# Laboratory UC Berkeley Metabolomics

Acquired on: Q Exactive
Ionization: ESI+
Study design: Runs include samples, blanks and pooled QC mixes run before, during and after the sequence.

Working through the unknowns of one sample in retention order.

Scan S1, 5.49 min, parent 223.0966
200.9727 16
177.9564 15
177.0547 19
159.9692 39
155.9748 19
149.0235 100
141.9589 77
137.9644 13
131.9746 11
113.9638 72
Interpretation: Diethyl phthalate, CCOC(=O)c1ccccc1C(=O)OCC; C12H14O4, [M+H]+. No standard was run. Some main peaks are unassigned, so the spectrum may be mixed.

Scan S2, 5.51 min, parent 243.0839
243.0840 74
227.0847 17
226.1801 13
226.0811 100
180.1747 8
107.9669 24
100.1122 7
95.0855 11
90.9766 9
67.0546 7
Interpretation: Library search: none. Tentative formulas, best first: C15H15OS+ 0.72. Assuming C15H15OS+: fragments: 95.0855 C7H11+, 67.0546 C5H7+.

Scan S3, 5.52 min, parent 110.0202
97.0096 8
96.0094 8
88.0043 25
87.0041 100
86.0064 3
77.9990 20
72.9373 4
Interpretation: Likely magnesium adduct ion: MgC2H4N3O+. A better scan would help confirm this.

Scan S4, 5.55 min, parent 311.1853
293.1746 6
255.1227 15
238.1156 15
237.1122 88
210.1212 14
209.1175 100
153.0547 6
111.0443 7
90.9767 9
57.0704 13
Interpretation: Ion C17H27O5+, likely [M+H]+ of C17H26O5; structure open.
Peak formulas, by exact mass: 57.0704 C4H9+ | 111.0443 C6H7O2+ | 153.0547 C8H9O3+ | 209.1175 C12H17O3+ | 237.1122 C13H17O4+ | 255.1227 C13H19O5+ | 293.1746 C17H25O4+

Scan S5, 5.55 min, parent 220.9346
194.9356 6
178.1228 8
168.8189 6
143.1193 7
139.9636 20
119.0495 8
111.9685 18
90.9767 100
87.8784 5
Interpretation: Likely inorganic or metal-containing ion.

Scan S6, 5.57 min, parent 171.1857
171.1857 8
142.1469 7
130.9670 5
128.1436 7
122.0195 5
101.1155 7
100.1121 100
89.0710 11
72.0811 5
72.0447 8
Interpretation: Ion C10H23N2+, likely [M+H]+ of C10H22N2; structure open.
Peak formulas, by exact mass: 72.0811 C4H10N+ | 100.1121 C6H14N+ | 128.1436 C8H18N+ | 171.1857 C10H23N2+ (precursor)

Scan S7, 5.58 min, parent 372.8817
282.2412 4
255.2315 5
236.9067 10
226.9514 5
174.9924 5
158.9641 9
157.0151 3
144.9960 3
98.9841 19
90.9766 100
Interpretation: Likely inorganic or metal-containing ion.

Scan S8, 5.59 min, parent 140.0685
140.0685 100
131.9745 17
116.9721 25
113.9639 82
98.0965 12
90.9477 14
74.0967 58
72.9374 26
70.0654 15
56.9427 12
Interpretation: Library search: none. No confident formula. By mass alone: 70.0654 C4H8N+. Possible markers: 70.0654 (proline immonium).

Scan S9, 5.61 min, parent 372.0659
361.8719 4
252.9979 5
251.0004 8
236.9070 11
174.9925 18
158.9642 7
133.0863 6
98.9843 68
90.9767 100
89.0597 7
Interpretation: Likely inorganic or metal-containing ion.

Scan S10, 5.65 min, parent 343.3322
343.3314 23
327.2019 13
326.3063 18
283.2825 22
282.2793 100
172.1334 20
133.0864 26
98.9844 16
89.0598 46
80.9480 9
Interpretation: Ion C20H43N2O2+, likely [M+H]+ of C20H42N2O2; structure open.
Peak formulas, by exact mass: 172.1334 C9H18NO2+ | 282.2793 C18H36NO+ | 326.3063 C20H40NO2+ | 343.3314 C20H43N2O2+ (precursor)

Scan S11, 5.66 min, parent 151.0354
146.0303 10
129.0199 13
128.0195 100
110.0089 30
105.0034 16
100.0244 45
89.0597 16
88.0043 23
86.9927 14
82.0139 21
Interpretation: Likely magnesium adduct ion: MgC5H7N2O2+.

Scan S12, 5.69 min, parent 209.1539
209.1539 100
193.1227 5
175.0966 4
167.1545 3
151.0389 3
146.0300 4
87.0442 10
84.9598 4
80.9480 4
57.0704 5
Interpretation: Ion formula C13H21O2+; adduct and structure open. A better scan would help confirm this.

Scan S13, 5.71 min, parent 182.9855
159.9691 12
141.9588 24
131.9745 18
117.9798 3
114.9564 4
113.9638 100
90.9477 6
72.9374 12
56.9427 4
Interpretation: Likely inorganic or metal-containing ion.

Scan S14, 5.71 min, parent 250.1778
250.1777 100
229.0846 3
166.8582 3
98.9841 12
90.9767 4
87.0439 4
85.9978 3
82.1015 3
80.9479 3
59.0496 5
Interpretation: Ion formula C13H25NNaO2+; adduct and structure open. This ion alone may not settle the call.

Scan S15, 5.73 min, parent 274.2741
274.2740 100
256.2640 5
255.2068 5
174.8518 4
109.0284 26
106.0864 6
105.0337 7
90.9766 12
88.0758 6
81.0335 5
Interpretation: Ion formula C16H36NO2+; adduct and structure open.

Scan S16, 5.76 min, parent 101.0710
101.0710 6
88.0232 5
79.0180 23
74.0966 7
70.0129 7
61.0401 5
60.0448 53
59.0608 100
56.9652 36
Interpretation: Best ion formula, uncertain: C4H9N2O+.
Peak formulas, by exact mass: 59.0608 C2H7N2+ | 60.0448 C2H6NO+ | 101.0710 C4H9N2O+ (precursor)

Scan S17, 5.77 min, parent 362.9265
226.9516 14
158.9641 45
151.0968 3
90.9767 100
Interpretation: Likely salt cluster ion: C5H5O10Na6+.

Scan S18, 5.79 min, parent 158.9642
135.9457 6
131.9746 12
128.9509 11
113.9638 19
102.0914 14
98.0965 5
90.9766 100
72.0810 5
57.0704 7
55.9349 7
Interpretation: Likely inorganic or metal-containing ion. A better scan would help confirm this.

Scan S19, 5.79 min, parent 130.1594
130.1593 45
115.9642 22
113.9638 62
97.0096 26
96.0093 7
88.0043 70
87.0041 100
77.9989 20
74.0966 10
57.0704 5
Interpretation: Best ion formula, uncertain: C8H20N+. May be an in-source fragment. Some main peaks are unassigned, so the spectrum may be mixed.

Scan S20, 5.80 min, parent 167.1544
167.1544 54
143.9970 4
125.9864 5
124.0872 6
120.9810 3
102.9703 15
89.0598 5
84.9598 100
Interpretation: Best ion formula, uncertain: C10H19N2+. This spectrum alone may not be enough to confirm it. Some main peaks are unassigned, so the spectrum may be mixed.

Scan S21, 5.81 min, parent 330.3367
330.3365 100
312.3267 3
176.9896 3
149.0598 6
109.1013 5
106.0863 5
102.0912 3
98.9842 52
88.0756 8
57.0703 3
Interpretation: Ion C20H44NO2+, likely [M+NH4]+ of C20H40O2; structure open.

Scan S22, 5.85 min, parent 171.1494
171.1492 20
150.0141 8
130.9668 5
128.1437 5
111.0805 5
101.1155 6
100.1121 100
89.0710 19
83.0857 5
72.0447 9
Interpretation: Ion C9H19N2O+, likely [M+H]+ of C9H18N2O; structure open.
Peak formulas, by exact mass: 72.0447 C3H6NO+ | 83.0857 C6H11+ | 89.0710 C3H9N2O+ | 100.1121 C6H14N+ | 111.0805 C7H11O+ | 128.1437 C8H18N+ | 171.1492 C9H19N2O+ (precursor)

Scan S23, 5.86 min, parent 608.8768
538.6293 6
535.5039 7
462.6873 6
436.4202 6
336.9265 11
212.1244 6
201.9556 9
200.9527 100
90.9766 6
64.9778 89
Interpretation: Likely inorganic or metal-containing ion.

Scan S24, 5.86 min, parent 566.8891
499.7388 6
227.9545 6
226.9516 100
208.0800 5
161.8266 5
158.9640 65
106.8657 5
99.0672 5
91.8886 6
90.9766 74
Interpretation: Likely inorganic or metal-containing ion.

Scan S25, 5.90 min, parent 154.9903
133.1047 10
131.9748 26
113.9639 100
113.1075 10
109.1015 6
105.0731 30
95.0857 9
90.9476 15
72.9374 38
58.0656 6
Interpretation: Likely iron adduct ion: FeC4H7N2O+.

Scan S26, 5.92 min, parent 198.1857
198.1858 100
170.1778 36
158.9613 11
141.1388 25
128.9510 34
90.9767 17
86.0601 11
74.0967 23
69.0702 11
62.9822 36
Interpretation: Best ion formula, uncertain: C12H24NO+. This spectrum alone may not be enough to confirm it. Some main peaks are unassigned, so the spectrum may be mixed.

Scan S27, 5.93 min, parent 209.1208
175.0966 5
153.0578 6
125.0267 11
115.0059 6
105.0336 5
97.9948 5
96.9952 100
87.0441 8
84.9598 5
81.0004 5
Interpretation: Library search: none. Tentative formulas, best first: C9H21O3S+ 0.45.

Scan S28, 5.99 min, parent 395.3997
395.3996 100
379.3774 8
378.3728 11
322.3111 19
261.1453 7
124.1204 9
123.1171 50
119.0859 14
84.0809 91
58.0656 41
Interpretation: Tentatively N-(2,2,6,6-tetramethylpiperidin-4-yl)hexadecanamide, CCCCCCCCCCCCCCCC(=O)NC1CC(C)(C)NC(C)(C)C1 or a related isomer (C25H50N2O, [M+H]+). Likely class: Fatty Acyls.
Candidates for C25H50N2O [M+H]+, with the chance of each: N-(2,2,6,6-tetramethylpiperidin-4-yl)hexadecanamide, CCCCCCCCCCCCCCCC(=O)NC1CC(C)(C)NC(C)(C)C1 (68%) | other (32%)
Peak formulas, by exact mass: 58.0656 C3H8N+ | 84.0809 C5H10N+ | 119.0859 C9H11+ | 123.1171 C9H15+ | 322.3111 C21H40NO+ | 378.3728 C25H48NO+ | 395.3996 C25H51N2O+ (precursor)

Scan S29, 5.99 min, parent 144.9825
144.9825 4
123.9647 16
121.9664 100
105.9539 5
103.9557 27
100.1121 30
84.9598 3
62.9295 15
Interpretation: Likely inorganic or metal-containing ion.

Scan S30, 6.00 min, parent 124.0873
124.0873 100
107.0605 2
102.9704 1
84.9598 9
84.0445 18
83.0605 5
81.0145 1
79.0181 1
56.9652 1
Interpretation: Best ion formula, uncertain: C6H10N3+.

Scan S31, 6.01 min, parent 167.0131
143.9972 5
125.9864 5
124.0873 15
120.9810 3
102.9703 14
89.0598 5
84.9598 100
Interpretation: Likely calcium adduct ion: CaC5H7N2O2+.

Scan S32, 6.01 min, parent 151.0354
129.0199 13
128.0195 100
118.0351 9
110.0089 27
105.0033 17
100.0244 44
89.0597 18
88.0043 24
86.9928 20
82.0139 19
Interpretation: Likely magnesium adduct ion: MgC5H7N2O2+.

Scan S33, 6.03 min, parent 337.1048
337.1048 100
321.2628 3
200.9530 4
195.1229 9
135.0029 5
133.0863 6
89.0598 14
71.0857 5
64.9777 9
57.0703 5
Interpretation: Best ion formula, uncertain: C18H18NaO5+. This ion alone may not settle the call.

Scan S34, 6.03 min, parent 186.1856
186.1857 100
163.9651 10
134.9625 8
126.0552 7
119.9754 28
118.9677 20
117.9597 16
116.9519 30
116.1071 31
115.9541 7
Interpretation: Ion C11H24NO+, likely [M+H]+ of C11H23NO; structure open.
